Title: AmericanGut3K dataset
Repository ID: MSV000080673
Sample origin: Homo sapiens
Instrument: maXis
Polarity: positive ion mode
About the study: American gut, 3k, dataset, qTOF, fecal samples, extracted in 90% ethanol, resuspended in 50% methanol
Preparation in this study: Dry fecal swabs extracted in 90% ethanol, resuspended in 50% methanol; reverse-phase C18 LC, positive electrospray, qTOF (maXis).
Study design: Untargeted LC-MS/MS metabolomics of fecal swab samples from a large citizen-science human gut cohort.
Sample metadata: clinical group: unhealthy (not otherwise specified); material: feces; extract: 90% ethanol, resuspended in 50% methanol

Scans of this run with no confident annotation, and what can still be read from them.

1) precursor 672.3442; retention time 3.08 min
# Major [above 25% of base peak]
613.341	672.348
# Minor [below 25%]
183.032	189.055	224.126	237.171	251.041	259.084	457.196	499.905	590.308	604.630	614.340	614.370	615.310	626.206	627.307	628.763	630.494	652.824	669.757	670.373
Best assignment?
Tentative composition C27H55NNaO16+. This ion alone may not settle the call. Estimated probability 0.54.

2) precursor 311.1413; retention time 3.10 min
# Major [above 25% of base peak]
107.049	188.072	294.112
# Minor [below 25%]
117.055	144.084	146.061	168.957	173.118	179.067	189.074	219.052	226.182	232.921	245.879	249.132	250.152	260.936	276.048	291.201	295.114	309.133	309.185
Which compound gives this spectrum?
Likely formula C18H18N2O3 ([M+H]+, ion C18H19N2O3+). Estimated probability 0.83.

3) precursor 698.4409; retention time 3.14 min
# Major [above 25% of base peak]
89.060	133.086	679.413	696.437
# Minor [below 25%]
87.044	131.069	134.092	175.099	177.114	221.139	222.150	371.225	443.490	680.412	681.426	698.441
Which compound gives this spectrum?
Fragments with one fitting formula: 89.060 C4H9O2+, 87.044 C4H7O2+.

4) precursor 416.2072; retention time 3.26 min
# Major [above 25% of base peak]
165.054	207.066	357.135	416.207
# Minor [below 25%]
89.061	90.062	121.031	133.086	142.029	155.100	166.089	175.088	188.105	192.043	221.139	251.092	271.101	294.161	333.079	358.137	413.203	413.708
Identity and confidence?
Neutral losses: C3H9N to 357.135. Fragments with one fitting formula: 89.061 C4H9O2+.

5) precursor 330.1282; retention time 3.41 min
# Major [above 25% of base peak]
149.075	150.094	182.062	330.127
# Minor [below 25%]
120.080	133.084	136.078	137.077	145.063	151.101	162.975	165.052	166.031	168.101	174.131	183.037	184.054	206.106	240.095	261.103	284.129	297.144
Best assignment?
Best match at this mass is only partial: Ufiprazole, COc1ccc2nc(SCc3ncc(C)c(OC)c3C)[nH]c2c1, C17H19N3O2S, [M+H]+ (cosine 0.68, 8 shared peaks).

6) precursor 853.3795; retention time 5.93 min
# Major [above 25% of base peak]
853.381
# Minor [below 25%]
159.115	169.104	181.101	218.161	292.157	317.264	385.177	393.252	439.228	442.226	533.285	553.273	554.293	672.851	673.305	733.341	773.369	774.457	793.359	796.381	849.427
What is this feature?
Neutral losses: C2H4O2 to 793.359.

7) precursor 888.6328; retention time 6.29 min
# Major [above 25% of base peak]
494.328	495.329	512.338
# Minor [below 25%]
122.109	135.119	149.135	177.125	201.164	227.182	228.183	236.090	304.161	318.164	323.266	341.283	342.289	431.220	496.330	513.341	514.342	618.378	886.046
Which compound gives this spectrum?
Tentative composition C50H86N3O10+. This ion alone may not settle the call. Estimated probability 0.64.

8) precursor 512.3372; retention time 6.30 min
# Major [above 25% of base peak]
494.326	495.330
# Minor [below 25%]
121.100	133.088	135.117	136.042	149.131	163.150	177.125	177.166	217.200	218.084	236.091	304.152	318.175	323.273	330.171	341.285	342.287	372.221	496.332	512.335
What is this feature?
Neutral losses: H2O to 494.326. Likely formula C31H45NO5 ([M+H]+, ion C31H46NO5+). Likely class: Steroids and steroid derivatives. A better scan would help confirm this. Estimated probability 0.92.
Possible structures for C31H45NO5 [M+H]+ (probability): 0.11 CC(CCC(=O)Nc1ccc(O)c(C(=O)O)c1)C1CCC2C3CCC4CC(O)CCC4(C)C3CCC12C (in silico) | 0.89 not listed
